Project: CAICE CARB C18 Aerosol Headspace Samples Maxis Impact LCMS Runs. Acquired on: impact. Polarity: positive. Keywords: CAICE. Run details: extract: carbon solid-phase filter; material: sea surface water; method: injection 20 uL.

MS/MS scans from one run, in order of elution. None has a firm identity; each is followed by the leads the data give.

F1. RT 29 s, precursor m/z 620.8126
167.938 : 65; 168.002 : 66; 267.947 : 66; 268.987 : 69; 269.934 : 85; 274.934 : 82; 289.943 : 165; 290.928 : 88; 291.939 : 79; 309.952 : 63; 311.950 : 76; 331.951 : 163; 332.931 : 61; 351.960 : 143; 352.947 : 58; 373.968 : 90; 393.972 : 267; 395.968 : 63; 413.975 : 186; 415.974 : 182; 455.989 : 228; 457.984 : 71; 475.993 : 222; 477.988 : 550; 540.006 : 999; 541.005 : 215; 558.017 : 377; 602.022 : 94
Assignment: Reads as inorganic or metal-containing ion.

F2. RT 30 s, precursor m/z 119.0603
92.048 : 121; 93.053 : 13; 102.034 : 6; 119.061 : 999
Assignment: Likely formula C7H6N2 ([M+H]+, ion C7H7N2+). This scan alone may not settle the call.
Peak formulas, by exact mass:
- 92.048: C6H6N+ loss of HCN
- 102.034: C7H4N+ loss of NH3
- 119.061: C7H7N2+ (precursor)

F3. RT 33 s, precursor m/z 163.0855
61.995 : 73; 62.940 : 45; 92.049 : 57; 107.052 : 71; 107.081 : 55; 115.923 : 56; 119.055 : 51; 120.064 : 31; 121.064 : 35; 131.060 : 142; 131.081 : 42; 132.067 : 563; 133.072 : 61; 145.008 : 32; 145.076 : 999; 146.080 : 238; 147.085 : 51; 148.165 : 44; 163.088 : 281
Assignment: Likely formula C9H10N2O ([M+H]+, ion C9H11N2O+). This scan alone may not settle the call.
Peak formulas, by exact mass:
- 92.049: C6H6N+ loss of C3H5NO
- 131.060: C8H7N2+ loss of CH4O
- 145.076: C9H9N2+ loss of H2O
- 163.088: C9H11N2O+ (precursor)

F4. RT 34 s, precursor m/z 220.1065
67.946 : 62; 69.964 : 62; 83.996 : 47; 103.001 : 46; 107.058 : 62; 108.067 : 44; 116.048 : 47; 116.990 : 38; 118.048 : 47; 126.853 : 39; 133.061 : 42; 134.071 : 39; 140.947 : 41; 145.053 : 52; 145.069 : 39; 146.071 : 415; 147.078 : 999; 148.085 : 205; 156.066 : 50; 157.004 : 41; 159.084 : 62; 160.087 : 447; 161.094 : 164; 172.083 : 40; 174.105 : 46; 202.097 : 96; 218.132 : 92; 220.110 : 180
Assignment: Likely formula C11H13N3O2 ([M+H]+, ion C11H14N3O2+).
Peak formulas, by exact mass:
- 116.048: C8H6N+
- 146.071: C8H8N3+ loss of C3H6O2
- 160.087: C9H10N3+ loss of C2H4O2
- 202.097: C11H12N3O+ loss of H2O
- 220.110: C11H14N3O2+ (precursor)

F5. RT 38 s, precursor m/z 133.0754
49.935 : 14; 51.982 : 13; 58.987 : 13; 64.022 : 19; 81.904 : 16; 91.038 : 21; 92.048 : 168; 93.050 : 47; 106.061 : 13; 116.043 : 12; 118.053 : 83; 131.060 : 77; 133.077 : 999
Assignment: The ion is C8H9N2+. This scan alone may not settle the call.
Peak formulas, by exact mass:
- 92.048: C6H6N+ loss of C2H3N
- 133.077: C8H9N2+ (precursor)

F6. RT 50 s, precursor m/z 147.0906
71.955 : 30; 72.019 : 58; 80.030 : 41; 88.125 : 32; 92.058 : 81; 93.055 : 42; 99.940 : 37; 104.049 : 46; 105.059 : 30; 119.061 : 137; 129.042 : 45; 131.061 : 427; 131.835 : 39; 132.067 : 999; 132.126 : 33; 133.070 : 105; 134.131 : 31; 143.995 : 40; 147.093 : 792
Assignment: Ion formula probably C9H11N2+. May be an in-source fragment.
Peak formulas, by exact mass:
- 104.049: C7H6N+ loss of C2H5N
- 119.061: C7H7N2+ loss of C2H4
- 131.061: C8H7N2+ loss of CH4
- 147.093: C9H11N2+ (precursor)

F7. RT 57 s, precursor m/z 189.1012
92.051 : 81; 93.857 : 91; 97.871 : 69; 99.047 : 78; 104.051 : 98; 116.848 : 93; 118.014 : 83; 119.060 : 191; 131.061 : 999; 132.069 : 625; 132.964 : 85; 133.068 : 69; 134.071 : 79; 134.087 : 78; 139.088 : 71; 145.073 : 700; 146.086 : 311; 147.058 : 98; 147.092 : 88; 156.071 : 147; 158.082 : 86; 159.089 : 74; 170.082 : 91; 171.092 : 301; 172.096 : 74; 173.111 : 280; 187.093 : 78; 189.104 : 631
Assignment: Tentatively 4-(1H-benzimidazol-2-yl)butan-2-one, CC(=O)CCc1nc2ccccc2[nH]1 (C11H12N2O, [M+H]+). Likely class: Benzimidazoles.
Possible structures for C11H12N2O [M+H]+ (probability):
- 4-(1H-benzimidazol-2-yl)butan-2-one, CC(=O)CCc1nc2ccccc2[nH]1, p=0.59
- 3-methyl-3,4-dihydro-1H-[1,4]oxazino[4,3-a]benzimidazole, CC1Cn2c(nc3ccccc32)CO1, p=0.03
- not listed, p=0.38
Peak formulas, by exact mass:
- 92.051: C6H6N+ loss of C5H7NO
- 104.051: C7H6N+ loss of C4H7NO
- 119.060: C7H7N2+ loss of C4H6O
- 131.061: C8H7N2+ loss of C3H6O
- 139.088: C7H11N2O+ loss of C4H2
- 171.092: C11H11N2+ loss of H2O
- 189.104: C11H13N2O+ (precursor)

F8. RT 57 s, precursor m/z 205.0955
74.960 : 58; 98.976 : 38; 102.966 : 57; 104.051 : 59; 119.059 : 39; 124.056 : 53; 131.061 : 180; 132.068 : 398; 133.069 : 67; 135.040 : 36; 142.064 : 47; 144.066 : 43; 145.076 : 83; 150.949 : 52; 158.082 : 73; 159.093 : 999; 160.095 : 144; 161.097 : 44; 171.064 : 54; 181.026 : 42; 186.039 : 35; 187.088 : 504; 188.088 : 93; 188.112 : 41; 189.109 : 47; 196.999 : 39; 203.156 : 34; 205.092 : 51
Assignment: Tentatively 4-(1H-benzimidazol-2-yl)butanoic acid, O=C(O)CCCc1nc2ccccc2[nH]1 (C11H12N2O2, [M+H]+). Likely class: Benzimidazoles.
Possible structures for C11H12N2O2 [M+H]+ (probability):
- 4-(1H-benzimidazol-2-yl)butanoic acid, O=C(O)CCCc1nc2ccccc2[nH]1, p=0.60
- 4-(1H-pyrrolo[3,2-c]pyridin-4-yl)butanoic acid, O=C(O)CCCc1nccc2[nH]ccc12, p=0.09
- not listed, p=0.31
Peak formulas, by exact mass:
- 104.051: C7H6N+
- 131.061: C8H7N2+ loss of C3H6O2
- 142.064: C10H8N+ loss of CH5NO2
- 145.076: C9H9N2+ loss of C2H4O2
- 159.093: C10H11N2+ loss of CH2O2
- 187.088: C11H11N2O+ loss of H2O

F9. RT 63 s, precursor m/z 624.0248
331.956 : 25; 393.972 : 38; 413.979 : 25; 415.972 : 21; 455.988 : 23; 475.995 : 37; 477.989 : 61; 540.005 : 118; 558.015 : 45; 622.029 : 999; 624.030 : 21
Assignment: Reads as inorganic or metal-containing ion. This scan alone may not settle the call.

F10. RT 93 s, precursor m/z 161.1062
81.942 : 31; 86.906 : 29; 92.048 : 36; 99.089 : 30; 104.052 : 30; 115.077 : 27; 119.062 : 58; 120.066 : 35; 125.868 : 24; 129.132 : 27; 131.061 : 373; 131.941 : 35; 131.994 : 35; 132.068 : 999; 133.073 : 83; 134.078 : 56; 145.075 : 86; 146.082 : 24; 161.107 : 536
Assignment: Likely formula C10H12N2 ([M+H]+, ion C10H13N2+).
Possible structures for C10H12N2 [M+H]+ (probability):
- 2-propyl-1H-benzimidazole, CCCc1nc2ccccc2[nH]1, p=0.24
- not listed, p=0.76
Peak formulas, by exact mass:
- 119.062: C7H7N2+ loss of C3H6
- 131.061: C8H7N2+ loss of C2H6
- 145.075: C9H9N2+ loss of CH4
- 161.107: C10H13N2+ (precursor)

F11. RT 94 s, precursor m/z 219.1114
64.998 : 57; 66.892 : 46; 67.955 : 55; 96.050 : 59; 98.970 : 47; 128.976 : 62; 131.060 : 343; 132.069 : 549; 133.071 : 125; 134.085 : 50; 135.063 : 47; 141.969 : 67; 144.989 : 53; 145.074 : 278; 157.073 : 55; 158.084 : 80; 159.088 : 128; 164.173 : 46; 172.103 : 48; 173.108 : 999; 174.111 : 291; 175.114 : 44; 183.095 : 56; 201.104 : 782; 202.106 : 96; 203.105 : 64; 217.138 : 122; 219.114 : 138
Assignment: Likely formula C12H14N2O2 ([M+H]+, ion C12H15N2O2+). This scan alone may not settle the call.
Peak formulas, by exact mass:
- 131.060: C8H7N2+ loss of C4H8O2
- 145.074: C9H9N2+ loss of C3H6O2
- 173.108: C11H13N2+ loss of CH2O2
- 201.104: C12H13N2O+ loss of H2O
- 219.114: C12H15N2O2+ (precursor)

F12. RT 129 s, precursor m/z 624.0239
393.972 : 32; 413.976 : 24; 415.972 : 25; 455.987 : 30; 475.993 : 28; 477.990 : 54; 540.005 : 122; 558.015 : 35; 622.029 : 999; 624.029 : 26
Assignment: Reads as inorganic or metal-containing ion. This scan alone may not settle the call.

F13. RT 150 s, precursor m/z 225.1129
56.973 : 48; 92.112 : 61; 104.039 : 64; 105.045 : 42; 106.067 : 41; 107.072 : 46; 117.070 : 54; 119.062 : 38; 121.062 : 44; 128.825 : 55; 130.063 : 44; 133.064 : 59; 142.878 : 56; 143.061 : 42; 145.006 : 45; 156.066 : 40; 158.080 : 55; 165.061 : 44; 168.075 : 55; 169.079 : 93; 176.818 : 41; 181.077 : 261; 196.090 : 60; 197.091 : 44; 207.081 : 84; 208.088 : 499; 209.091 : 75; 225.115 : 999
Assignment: Ion formula probably C13H13N4+.
Possible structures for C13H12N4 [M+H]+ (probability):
- acridine-3,6,9-triamine, Nc1ccc2c(N)c3ccc(N)cc3nc2c1, p=0.18
- not listed, p=0.82
Peak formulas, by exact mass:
- 105.045: C6H5N2+
- 106.067: C7H8N+
- 117.070: C9H9+
- 119.062: C7H7N2+
- 143.061: C9H7N2+ loss of C4H6N2
- 181.077: C12H9N2+ loss of CH4N2
- 208.088: C13H10N3+ loss of NH3

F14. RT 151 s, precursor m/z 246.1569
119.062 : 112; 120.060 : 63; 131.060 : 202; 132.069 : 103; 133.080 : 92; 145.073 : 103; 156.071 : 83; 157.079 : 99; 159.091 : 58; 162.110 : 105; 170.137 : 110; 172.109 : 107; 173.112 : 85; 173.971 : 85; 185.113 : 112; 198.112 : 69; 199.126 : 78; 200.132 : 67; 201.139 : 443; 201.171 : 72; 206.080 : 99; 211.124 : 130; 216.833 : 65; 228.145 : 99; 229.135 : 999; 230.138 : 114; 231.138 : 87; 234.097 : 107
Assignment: Ion formula probably C14H20N3O+. This scan alone may not settle the call.
Possible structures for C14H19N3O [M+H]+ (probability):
- NC(=O)CCCCCCc1nc2ccccc2[nH]1 (in silico), p=0.10
- not listed, p=0.90
Peak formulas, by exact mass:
- 119.062: C7H7N2+
- 131.060: C8H7N2+
- 159.091: C10H11N2+ loss of C4H9NO
- 201.139: C13H17N2+ loss of CH3NO
- 211.124: C14H15N2+ loss of H2O + NH3
- 229.135: C14H17N2O+ loss of NH3

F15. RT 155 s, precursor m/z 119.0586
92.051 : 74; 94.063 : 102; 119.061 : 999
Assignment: Ion formula probably C7H7N2+. This scan alone may not settle the call.

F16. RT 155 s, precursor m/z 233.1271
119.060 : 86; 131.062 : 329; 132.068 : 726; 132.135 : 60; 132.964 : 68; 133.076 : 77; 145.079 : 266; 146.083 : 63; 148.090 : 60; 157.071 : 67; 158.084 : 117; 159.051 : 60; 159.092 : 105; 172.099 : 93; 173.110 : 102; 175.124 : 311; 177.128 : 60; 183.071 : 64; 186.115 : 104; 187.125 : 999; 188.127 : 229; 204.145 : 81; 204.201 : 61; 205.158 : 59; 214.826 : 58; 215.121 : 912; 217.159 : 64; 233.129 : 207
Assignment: Likely formula C13H16N2O2 ([M+H]+, ion C13H17N2O2+). Likely class: Benzimidazoles. This scan alone may not settle the call.
Possible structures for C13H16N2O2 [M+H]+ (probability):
- Pirmagrel, O=C(O)CCCCCc1cccc2cncn12, p=0.26
- 4-(1H-benzimidazol-2-yl)-3,3-dimethylbutanoic acid, CC(C)(CC(=O)O)Cc1nc2ccccc2[nH]1, p=0.06
- 6-(1H-benzimidazol-2-yl)hexanoic acid, O=C(O)CCCCCc1nc2ccccc2[nH]1, p=0.05
- not listed, p=0.63
Peak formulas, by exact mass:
- 119.060: C7H7N2+
- 131.062: C8H7N2+
- 133.076: C8H9N2+
- 159.092: C10H11N2+ loss of C3H6O2
- 175.124: C11H15N2+ loss of C2H2O2
- 187.125: C12H15N2+ loss of CH2O2
- 233.129: C13H17N2O2+ (precursor)

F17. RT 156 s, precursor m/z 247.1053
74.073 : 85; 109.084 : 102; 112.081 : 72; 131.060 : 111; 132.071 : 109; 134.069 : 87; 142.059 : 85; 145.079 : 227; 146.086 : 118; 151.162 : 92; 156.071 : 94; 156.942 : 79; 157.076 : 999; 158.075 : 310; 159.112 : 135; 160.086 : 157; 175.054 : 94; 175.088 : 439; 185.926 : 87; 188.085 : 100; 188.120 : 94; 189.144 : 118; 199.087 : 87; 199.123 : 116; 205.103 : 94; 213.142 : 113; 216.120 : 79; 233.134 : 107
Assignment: Likely formula C13H14N2O3 ([M+H]+, ion C13H15N2O3+). This scan alone may not settle the call.
Peak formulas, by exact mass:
- 131.060: C8H7N2+
- 157.076: C10H9N2+ loss of C3H6O3
- 175.088: C10H11N2O+ loss of C3H4O2
- 199.087: C12H11N2O+ loss of CH4O2

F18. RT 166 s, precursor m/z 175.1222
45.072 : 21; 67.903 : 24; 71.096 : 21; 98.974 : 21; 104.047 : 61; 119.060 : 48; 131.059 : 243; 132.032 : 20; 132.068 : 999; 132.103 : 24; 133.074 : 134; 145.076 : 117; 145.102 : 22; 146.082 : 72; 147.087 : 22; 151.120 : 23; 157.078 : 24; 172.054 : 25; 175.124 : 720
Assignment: Likely formula C11H14N2 ([M+H]+, ion C11H15N2+). This scan alone may not settle the call.
Possible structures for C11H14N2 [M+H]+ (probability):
- 2-Butyl-1H-benzimidazole, CCCCc1nc2ccccc2[nH]1, p=0.39
- not listed, p=0.61
Peak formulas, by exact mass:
- 119.060: C7H7N2+ loss of C4H8
- 131.059: C8H7N2+ loss of C3H8
- 145.076: C9H9N2+ loss of C2H6
- 175.124: C11H15N2+ (precursor)

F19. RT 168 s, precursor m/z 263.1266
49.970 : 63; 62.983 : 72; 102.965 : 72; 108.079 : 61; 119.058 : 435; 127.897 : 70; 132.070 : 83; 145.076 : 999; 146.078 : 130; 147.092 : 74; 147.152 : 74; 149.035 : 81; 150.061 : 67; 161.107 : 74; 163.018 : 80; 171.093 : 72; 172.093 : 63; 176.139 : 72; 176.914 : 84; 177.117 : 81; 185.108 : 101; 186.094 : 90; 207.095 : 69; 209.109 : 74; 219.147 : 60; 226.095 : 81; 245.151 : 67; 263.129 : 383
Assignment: Likely formula C16H14N4 ([M+H]+, ion C16H15N4+).
Possible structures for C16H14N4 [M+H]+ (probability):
- 2-[2-(1H-benzimidazol-2-yl)ethyl]-1H-benzimidazole, c1ccc2[nH]c(CCc3nc4ccccc4[nH]3)nc2c1, p=0.44
- 1-[2-(benzimidazol-1-yl)ethyl]benzimidazole, c1ccc2c(c1)ncn2CCn1cnc2ccccc21, p=0.03
- not listed, p=0.53
Peak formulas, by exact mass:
- 108.079: C7H10N+
- 145.076: C9H9N2+
- 147.092: C9H11N2+
- 171.093: C11H11N2+ loss of C5H4N2
- 185.108: C12H13N2+ loss of C4H2N2
- 209.109: C14H13N2+ loss of C2H2N2
- 263.129: C16H15N4+ (precursor)
